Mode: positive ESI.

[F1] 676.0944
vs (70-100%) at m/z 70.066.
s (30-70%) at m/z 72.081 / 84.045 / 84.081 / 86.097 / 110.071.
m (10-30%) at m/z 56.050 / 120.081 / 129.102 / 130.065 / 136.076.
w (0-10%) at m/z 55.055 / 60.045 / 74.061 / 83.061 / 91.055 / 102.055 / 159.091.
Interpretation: Fragments with one fitting formula: 130.065 C9H8N+, 120.081 C8H10N+, 110.071 C5H8N3+, 102.055 C4H8NO2+, 91.055 C7H7+, 86.097 C5H12N+, 84.081 C5H10N+, 84.045 C4H6NO+, 83.061 C4H7N2+, 74.061 C3H8NO+, 72.081 C4H10N+, 70.066 C4H8N+, 60.045 C2H6NO+, 56.050 C3H6N+, 55.055 C4H7+. Commonly read as 120.081 (phenylalanine immonium), 110.071 (histidine immonium), 86.097 (leucine or isoleucine immonium), though other structures fit. Formula: undetermined. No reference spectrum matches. RT 2.5 min.

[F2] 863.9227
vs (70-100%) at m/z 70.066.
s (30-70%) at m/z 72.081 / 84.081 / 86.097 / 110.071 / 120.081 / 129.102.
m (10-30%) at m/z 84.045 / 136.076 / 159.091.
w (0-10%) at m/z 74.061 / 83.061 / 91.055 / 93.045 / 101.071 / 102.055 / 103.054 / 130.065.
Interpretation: Fragments with one fitting formula: 159.091 C10H11N2+, 130.065 C9H8N+, 120.081 C8H10N+, 110.071 C5H8N3+, 103.054 C8H7+, 102.055 C4H8NO2+, 101.071 C4H9N2O+, 93.045 C5H5N2+, 91.055 C7H7+, 86.097 C5H12N+, 84.081 C5H10N+, 84.045 C4H6NO+, 83.061 C4H7N2+, 74.061 C3H8NO+, 72.081 C4H10N+, 70.066 C4H8N+. Commonly read as 120.081 (phenylalanine immonium), 110.071 (histidine immonium), 86.097 (leucine or isoleucine immonium), though other structures fit. Formula: undetermined. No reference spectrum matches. RT 2.5 min.

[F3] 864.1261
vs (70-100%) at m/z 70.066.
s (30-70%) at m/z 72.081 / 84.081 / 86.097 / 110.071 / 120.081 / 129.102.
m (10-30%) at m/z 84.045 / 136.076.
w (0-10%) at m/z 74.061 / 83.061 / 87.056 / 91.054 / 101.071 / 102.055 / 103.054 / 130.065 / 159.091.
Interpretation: Fragments with one fitting formula: 159.091 C10H11N2+, 130.065 C9H8N+, 120.081 C8H10N+, 110.071 C5H8N3+, 103.054 C8H7+, 102.055 C4H8NO2+, 101.071 C4H9N2O+, 91.054 C7H7+, 87.056 C3H7N2O+, 86.097 C5H12N+, 84.081 C5H10N+, 84.045 C4H6NO+, 83.061 C4H7N2+, 74.061 C3H8NO+, 72.081 C4H10N+, 70.066 C4H8N+. Commonly read as 120.081 (phenylalanine immonium), 110.071 (histidine immonium), 86.097 (leucine or isoleucine immonium), though other structures fit. Formula: undetermined. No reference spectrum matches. RT 2.5 min.

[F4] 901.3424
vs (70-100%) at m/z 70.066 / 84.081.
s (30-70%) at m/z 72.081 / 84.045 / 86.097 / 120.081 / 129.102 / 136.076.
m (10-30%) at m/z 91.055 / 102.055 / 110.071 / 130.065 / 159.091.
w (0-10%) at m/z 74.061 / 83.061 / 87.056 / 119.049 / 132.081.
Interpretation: Fragments with one fitting formula: 159.091 C10H11N2+, 132.081 C9H10N+, 130.065 C9H8N+, 120.081 C8H10N+, 110.071 C5H8N3+, 102.055 C4H8NO2+, 91.055 C7H7+, 87.056 C3H7N2O+, 86.097 C5H12N+, 84.081 C5H10N+, 84.045 C4H6NO+, 83.061 C4H7N2+, 74.061 C3H8NO+, 72.081 C4H10N+, 70.066 C4H8N+. Commonly read as 159.091 (tryptophan immonium), 120.081 (phenylalanine immonium), 110.071 (histidine immonium), though other structures fit. Formula: undetermined. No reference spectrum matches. RT 2.5 min.

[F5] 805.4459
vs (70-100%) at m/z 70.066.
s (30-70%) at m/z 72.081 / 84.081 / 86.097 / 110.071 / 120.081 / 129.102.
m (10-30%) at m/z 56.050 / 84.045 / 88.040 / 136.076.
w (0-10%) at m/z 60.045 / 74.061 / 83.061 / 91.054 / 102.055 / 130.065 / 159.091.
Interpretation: Fragments with one fitting formula: 159.091 C10H11N2+, 130.065 C9H8N+, 120.081 C8H10N+, 110.071 C5H8N3+, 102.055 C4H8NO2+, 91.054 C7H7+, 88.040 C3H6NO2+, 86.097 C5H12N+, 84.081 C5H10N+, 84.045 C4H6NO+, 83.061 C4H7N2+, 74.061 C3H8NO+, 72.081 C4H10N+, 70.066 C4H8N+, 60.045 C2H6NO+, 56.050 C3H6N+. Commonly read as 120.081 (phenylalanine immonium), 110.071 (histidine immonium), 86.097 (leucine or isoleucine immonium), though other structures fit. Formula: undetermined. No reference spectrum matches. RT 2.5 min.

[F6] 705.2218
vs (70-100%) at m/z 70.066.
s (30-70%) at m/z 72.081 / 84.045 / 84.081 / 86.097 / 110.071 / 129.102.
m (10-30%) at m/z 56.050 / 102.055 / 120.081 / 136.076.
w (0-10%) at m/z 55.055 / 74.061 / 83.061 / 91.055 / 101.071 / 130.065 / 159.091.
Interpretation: Fragments with one fitting formula: 159.091 C10H11N2+, 130.065 C9H8N+, 120.081 C8H10N+, 110.071 C5H8N3+, 102.055 C4H8NO2+, 101.071 C4H9N2O+, 91.055 C7H7+, 86.097 C5H12N+, 84.081 C5H10N+, 84.045 C4H6NO+, 83.061 C4H7N2+, 74.061 C3H8NO+, 72.081 C4H10N+, 70.066 C4H8N+, 56.050 C3H6N+, 55.055 C4H7+. Commonly read as 120.081 (phenylalanine immonium), 110.071 (histidine immonium), 86.097 (leucine or isoleucine immonium), though other structures fit. Ranked ion formulas (unconfirmed): C24H42N4O18P+ (score 0.29, explains 100%). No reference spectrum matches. RT 2.5 min.

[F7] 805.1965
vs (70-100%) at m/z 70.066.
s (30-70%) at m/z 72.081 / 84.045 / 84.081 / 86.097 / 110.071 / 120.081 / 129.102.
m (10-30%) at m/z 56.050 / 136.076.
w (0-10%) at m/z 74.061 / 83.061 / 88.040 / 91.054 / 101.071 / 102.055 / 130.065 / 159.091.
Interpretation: Fragments with one fitting formula: 159.091 C10H11N2+, 130.065 C9H8N+, 120.081 C8H10N+, 110.071 C5H8N3+, 102.055 C4H8NO2+, 101.071 C4H9N2O+, 91.054 C7H7+, 88.040 C3H6NO2+, 86.097 C5H12N+, 84.081 C5H10N+, 84.045 C4H6NO+, 83.061 C4H7N2+, 74.061 C3H8NO+, 72.081 C4H10N+, 70.066 C4H8N+, 56.050 C3H6N+. Commonly read as 120.081 (phenylalanine immonium), 110.071 (histidine immonium), 86.097 (leucine or isoleucine immonium), though other structures fit. Formula: undetermined. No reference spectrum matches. RT 2.5 min.

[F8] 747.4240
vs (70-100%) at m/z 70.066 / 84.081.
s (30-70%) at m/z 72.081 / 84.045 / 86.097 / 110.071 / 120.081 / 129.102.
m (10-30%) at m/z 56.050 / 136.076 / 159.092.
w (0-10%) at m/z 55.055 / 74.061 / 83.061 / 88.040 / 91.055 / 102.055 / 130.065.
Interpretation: Fragments with one fitting formula: 159.092 C10H11N2+, 130.065 C9H8N+, 120.081 C8H10N+, 110.071 C5H8N3+, 102.055 C4H8NO2+, 91.055 C7H7+, 88.040 C3H6NO2+, 86.097 C5H12N+, 84.081 C5H10N+, 84.045 C4H6NO+, 83.061 C4H7N2+, 74.061 C3H8NO+, 72.081 C4H10N+, 70.066 C4H8N+, 56.050 C3H6N+, 55.055 C4H7+. Commonly read as 120.081 (phenylalanine immonium), 110.071 (histidine immonium), 86.097 (leucine or isoleucine immonium), though other structures fit. Formula: undetermined. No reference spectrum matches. RT 2.5 min.

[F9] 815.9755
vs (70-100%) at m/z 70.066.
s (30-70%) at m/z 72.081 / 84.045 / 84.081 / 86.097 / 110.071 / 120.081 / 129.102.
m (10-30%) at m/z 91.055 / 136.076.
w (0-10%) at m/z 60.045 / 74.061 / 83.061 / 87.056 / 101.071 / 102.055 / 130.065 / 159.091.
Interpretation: Fragments with one fitting formula: 159.091 C10H11N2+, 130.065 C9H8N+, 120.081 C8H10N+, 110.071 C5H8N3+, 102.055 C4H8NO2+, 101.071 C4H9N2O+, 91.055 C7H7+, 87.056 C3H7N2O+, 86.097 C5H12N+, 84.081 C5H10N+, 84.045 C4H6NO+, 83.061 C4H7N2+, 74.061 C3H8NO+, 72.081 C4H10N+, 70.066 C4H8N+, 60.045 C2H6NO+. Commonly read as 120.081 (phenylalanine immonium), 110.071 (histidine immonium), 86.097 (leucine or isoleucine immonium), though other structures fit. Formula: undetermined. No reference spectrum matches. RT 2.5 min.

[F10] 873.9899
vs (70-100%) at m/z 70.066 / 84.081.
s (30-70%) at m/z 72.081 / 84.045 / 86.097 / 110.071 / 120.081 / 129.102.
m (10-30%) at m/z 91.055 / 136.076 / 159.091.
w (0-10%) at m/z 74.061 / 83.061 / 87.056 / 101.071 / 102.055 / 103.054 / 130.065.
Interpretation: Fragments with one fitting formula: 159.091 C10H11N2+, 130.065 C9H8N+, 120.081 C8H10N+, 110.071 C5H8N3+, 103.054 C8H7+, 102.055 C4H8NO2+, 101.071 C4H9N2O+, 91.055 C7H7+, 87.056 C3H7N2O+, 86.097 C5H12N+, 84.081 C5H10N+, 84.045 C4H6NO+, 83.061 C4H7N2+, 74.061 C3H8NO+, 72.081 C4H10N+, 70.066 C4H8N+. Commonly read as 120.081 (phenylalanine immonium), 110.071 (histidine immonium), 86.097 (leucine or isoleucine immonium), though other structures fit. Formula: undetermined. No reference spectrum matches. RT 2.5 min.

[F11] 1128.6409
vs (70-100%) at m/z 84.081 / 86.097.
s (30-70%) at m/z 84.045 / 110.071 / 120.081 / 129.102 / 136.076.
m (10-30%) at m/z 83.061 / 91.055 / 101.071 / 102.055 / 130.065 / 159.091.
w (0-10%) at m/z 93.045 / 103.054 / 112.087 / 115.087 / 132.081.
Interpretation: Fragments with one fitting formula: 159.091 C10H11N2+, 132.081 C9H10N+, 130.065 C9H8N+, 120.081 C8H10N+, 115.087 C5H11N2O+, 112.087 C5H10N3+, 110.071 C5H8N3+, 103.054 C8H7+, 102.055 C4H8NO2+, 101.071 C4H9N2O+, 93.045 C5H5N2+, 91.055 C7H7+, 86.097 C5H12N+, 84.081 C5H10N+, 84.045 C4H6NO+, 83.061 C4H7N2+. Commonly read as 159.091 (tryptophan immonium), 120.081 (phenylalanine immonium), 110.071 (histidine immonium), though other structures fit. Formula: undetermined. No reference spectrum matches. RT 2.5 min.

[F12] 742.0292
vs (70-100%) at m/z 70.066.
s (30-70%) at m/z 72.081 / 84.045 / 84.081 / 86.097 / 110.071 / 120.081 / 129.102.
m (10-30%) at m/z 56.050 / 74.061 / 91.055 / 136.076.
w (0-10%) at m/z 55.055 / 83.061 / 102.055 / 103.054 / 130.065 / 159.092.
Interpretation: Fragments with one fitting formula: 159.092 C10H11N2+, 130.065 C9H8N+, 120.081 C8H10N+, 110.071 C5H8N3+, 103.054 C8H7+, 102.055 C4H8NO2+, 91.055 C7H7+, 86.097 C5H12N+, 84.081 C5H10N+, 84.045 C4H6NO+, 83.061 C4H7N2+, 74.061 C3H8NO+, 72.081 C4H10N+, 70.066 C4H8N+, 56.050 C3H6N+, 55.055 C4H7+. Commonly read as 120.081 (phenylalanine immonium), 110.071 (histidine immonium), 86.097 (leucine or isoleucine immonium), though other structures fit. Formula: undetermined. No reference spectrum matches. RT 2.6 min.

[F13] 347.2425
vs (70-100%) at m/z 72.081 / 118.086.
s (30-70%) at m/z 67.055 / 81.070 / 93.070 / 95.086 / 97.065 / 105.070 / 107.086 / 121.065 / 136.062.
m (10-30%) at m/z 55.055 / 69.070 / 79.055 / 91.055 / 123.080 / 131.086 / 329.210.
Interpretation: Fragments with one fitting formula: 131.086 C10H11+, 118.086 C5H12NO2+, 107.086 C8H11+, 105.070 C8H9+, 97.065 C6H9O+, 95.086 C7H11+, 93.070 C7H9+, 91.055 C7H7+, 81.070 C6H9+, 79.055 C6H7+, 72.081 C4H10N+, 69.070 C5H9+, 67.055 C5H7+, 55.055 C4H7+. Commonly read as 91.055 (benzyl or tropylium), though other structures fit. Formula: undetermined. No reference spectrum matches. RT 2.6 min.

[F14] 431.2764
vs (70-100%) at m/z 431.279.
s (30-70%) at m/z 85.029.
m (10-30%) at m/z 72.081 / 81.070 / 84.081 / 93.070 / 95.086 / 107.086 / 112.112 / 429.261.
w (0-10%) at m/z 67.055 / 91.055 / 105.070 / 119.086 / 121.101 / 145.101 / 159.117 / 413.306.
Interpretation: Fragments with one fitting formula: 159.117 C12H15+, 145.101 C11H13+, 121.101 C9H13+, 119.086 C9H11+, 112.112 C7H14N+, 107.086 C8H11+, 105.070 C8H9+, 95.086 C7H11+, 93.070 C7H9+, 91.055 C7H7+, 85.029 C4H5O2+, 84.081 C5H10N+, 81.070 C6H9+, 72.081 C4H10N+, 67.055 C5H7+. Commonly read as 91.055 (benzyl or tropylium), 84.081 (lysine or pipecolate immonium), though other structures fit. Formula: undetermined. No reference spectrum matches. RT 2.7 min.

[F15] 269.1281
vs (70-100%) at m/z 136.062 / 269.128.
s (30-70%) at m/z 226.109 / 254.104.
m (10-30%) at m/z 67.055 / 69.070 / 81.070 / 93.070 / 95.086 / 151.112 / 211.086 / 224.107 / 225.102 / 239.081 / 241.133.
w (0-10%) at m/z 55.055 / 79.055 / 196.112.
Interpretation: Ion formula probably C16H17N2O2+. This spectrum alone may not be enough to confirm it. Estimated probability 0.53. RT 2.7 min.
Peak formulas, by exact mass: 55.055 C4H7+; 67.055 C5H7+; 69.070 C5H9+; 79.055 C6H7+ loss of C10H10N2O2; 81.070 C6H9+ loss of C10H8N2O2; 93.070 C7H9+ loss of C9H8N2O2; 95.086 C7H11+ loss of C9H6N2O2; 196.112 C14H14N+ loss of C2H3NO2; 211.086 C13H11N2O+ loss of C3H6O; 224.107 C15H14NO+ loss of CH3NO; 225.102 C14H13N2O+ loss of C2H4O; 226.109 C14H14N2O+•; 239.081 C14H11N2O2+ loss of C2H6; 241.133 C15H17N2O+ loss of CO; 254.104 C15H14N2O2+•; 269.128 precursor

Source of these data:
Species: Mus musculus
Mass spectrometer: Q Exactive Plus
Preparation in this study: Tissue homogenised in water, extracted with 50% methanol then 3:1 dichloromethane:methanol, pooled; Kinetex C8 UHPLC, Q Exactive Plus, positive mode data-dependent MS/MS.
This injection: time: 17 days after infection; material: liver; method: C8 column, positive mode, Q Exactive Plus; treatment: infected, carnitine; strain: C3H/HeJ; health: acute Chagas disease
Dataset: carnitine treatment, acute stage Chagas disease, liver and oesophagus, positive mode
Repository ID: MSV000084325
